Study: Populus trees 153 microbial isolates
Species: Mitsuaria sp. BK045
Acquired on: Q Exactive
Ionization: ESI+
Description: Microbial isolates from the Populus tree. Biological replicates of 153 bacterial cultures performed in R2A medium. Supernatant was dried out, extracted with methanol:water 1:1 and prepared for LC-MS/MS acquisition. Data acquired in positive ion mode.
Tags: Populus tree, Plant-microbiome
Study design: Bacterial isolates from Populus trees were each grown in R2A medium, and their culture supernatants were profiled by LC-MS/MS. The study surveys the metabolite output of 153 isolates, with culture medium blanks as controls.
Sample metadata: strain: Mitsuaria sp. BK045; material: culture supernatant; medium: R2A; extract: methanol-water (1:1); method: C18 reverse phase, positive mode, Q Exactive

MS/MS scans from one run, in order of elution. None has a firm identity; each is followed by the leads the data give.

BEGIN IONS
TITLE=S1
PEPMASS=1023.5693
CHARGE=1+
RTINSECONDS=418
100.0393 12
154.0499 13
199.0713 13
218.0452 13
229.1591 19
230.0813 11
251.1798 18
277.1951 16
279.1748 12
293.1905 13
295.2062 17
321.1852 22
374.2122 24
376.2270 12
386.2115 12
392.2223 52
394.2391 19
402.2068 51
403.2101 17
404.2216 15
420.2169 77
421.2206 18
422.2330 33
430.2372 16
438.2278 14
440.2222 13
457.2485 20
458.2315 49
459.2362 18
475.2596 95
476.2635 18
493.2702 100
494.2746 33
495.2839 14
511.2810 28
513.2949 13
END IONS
Low-mass fragments fit 154.0499 C7H8NO3+, 100.0393 C4H6NO2+.

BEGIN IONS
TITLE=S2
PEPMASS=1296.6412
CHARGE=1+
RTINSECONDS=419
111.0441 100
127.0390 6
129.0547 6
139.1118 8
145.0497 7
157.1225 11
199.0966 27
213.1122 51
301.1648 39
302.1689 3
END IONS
Low-mass fragments fit 157.1225 C9H17O2+, 145.0497 C6H9O4+, 139.1118 C9H15O+, 129.0547 C6H9O3+, 127.0390 C6H7O3+, 111.0441 C6H7O2+.

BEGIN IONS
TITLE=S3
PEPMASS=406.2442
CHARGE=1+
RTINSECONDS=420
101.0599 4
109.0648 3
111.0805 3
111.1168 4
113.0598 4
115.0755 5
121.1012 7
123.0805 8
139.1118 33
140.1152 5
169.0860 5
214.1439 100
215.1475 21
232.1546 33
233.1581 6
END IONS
Ion formula probably C19H36NO8+. This scan alone may not settle the call.
Peak assignments: 232.1546 C11H22NO4+ (C8H14O4 lost); 214.1439 C11H20NO3+ (C8H16O5 lost); 169.0860 C9H13O3+; 139.1118 C9H15O+; 123.0805 C8H11O+; 121.1012 C9H13+; 115.0755 C6H11O2+; 101.0599 C5H9O2+

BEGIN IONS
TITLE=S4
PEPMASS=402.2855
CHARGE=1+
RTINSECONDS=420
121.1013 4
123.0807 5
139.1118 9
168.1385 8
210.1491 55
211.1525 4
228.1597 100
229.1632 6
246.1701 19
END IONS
C21H40NO6+; most likely C21H39NO6 as [M+H]+. No structure assigned.
Peak assignments: 246.1701 C12H24NO4+ (C9H16O2 lost); 228.1597 C12H22NO3+ (C9H18O3 lost); 210.1491 C12H20NO2+ (C9H20O4 lost); 168.1385 C10H18NO+; 139.1118 C9H15O+; 123.0807 C8H11O+; 121.1013 C9H13+

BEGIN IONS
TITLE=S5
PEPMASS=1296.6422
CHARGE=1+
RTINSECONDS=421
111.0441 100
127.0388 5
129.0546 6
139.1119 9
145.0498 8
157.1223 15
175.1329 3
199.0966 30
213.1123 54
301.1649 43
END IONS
Low-mass fragments fit 157.1223 C9H17O2+, 145.0498 C6H9O4+, 139.1119 C9H15O+, 129.0546 C6H9O3+, 127.0388 C6H7O3+, 111.0441 C6H7O2+.

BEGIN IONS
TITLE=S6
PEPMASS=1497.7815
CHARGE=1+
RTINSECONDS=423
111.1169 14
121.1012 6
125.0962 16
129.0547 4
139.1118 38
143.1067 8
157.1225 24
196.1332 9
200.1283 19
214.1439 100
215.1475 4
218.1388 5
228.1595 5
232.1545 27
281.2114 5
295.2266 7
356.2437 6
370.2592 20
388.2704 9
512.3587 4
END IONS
Low-mass fragments fit 157.1225 C9H17O2+, 143.1067 C8H15O2+, 139.1118 C9H15O+, 125.0962 C8H13O+, 121.1012 C9H13+, 111.1169 C8H15+.

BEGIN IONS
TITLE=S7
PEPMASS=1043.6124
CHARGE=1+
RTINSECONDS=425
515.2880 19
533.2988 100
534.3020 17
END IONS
Ion formula probably C60H84N4NaO10+. Another ion of the same compound would help confirm this. Some main peaks are unassigned, so the spectrum may be mixed.

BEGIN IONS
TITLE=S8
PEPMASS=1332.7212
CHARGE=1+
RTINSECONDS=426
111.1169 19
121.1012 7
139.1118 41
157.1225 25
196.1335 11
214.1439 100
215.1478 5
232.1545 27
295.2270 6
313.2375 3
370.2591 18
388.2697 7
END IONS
Low-mass fragments fit 157.1225 C9H17O2+, 139.1118 C9H15O+, 121.1012 C9H13+, 111.1169 C8H15+.

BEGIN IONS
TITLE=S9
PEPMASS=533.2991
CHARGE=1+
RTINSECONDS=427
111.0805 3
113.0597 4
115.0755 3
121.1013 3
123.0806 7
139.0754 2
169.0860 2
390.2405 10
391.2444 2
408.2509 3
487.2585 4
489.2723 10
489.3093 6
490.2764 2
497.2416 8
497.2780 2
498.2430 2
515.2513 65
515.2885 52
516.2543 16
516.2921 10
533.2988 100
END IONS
Composition C30H42N2NaO5+; not identified further. Another ion of the same compound would help confirm this.

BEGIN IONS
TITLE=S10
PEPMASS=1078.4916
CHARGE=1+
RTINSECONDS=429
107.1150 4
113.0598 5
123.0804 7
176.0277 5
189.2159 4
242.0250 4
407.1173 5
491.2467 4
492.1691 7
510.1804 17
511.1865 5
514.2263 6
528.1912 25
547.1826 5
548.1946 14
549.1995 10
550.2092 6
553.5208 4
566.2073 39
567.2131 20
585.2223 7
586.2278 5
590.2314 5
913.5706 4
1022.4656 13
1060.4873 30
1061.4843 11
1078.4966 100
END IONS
Low-mass fragments fit 123.0804 C8H11O+, 113.0598 C6H9O2+.

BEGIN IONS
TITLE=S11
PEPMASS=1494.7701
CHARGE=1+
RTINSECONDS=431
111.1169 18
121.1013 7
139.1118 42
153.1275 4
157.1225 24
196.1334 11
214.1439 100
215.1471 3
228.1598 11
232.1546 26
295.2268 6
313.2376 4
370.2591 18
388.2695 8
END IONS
Low-mass fragments fit 157.1225 C9H17O2+, 139.1118 C9H15O+, 121.1013 C9H13+, 111.1169 C8H15+.

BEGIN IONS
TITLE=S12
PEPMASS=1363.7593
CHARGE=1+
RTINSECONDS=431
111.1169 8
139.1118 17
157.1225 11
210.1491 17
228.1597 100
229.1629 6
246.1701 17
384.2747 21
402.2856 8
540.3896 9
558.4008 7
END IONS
Low-mass fragments fit 157.1225 C9H17O2+, 139.1118 C9H15O+, 111.1169 C8H15+.

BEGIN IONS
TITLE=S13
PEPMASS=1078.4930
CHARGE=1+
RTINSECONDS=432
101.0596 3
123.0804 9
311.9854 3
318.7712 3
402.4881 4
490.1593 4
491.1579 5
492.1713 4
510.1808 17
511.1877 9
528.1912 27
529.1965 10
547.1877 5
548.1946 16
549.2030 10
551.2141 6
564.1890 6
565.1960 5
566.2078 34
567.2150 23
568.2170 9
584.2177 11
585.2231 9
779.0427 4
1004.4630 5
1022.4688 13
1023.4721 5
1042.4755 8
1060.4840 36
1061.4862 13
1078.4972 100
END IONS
Precursor loses H2O to 1060.4840, 2 H2O to 1042.4755. Low-mass fragments fit 123.0804 C8H11O+, 101.0596 C5H9O2+.

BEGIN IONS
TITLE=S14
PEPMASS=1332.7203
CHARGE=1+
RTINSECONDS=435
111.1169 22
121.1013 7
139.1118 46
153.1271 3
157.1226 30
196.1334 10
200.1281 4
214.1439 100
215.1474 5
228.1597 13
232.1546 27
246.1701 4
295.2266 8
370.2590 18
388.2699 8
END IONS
Low-mass fragments fit 157.1226 C9H17O2+, 139.1118 C9H15O+, 121.1013 C9H13+, 111.1169 C8H15+.

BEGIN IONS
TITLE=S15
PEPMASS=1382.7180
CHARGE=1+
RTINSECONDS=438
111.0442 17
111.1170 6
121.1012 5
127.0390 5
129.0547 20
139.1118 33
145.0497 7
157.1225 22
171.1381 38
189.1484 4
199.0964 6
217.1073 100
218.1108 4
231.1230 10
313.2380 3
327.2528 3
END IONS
Low-mass fragments fit 171.1381 C10H19O2+, 157.1225 C9H17O2+, 145.0497 C6H9O4+, 139.1118 C9H15O+, 129.0547 C6H9O3+, 111.1170 C8H15+, 111.0442 C6H7O2+.

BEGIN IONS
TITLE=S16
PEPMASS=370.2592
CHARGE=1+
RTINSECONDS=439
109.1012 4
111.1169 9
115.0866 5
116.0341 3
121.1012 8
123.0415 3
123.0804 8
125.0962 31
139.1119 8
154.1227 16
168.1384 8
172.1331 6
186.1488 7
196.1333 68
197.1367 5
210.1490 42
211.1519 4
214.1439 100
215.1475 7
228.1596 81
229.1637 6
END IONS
Ion formula probably C20H36NO5+.
Peak assignments: 228.1596 C12H22NO3+ (C8H14O2 lost); 214.1439 C11H20NO3+ (C9H16O2 lost); 210.1490 C12H20NO2+ (C8H16O3 lost); 196.1333 C11H18NO2+ (C9H18O3 lost); 186.1488 C10H20NO2+ (C10H16O3 lost); 172.1331 C9H18NO2+ (C11H18O3 lost); 168.1384 C10H18NO+; 154.1227 C9H16NO+; 139.1119 C9H15O+; 125.0962 C8H13O+; 123.0804 C8H11O+; 121.1012 C9H13+; 111.1169 C8H15+; 109.1012 C8H13+
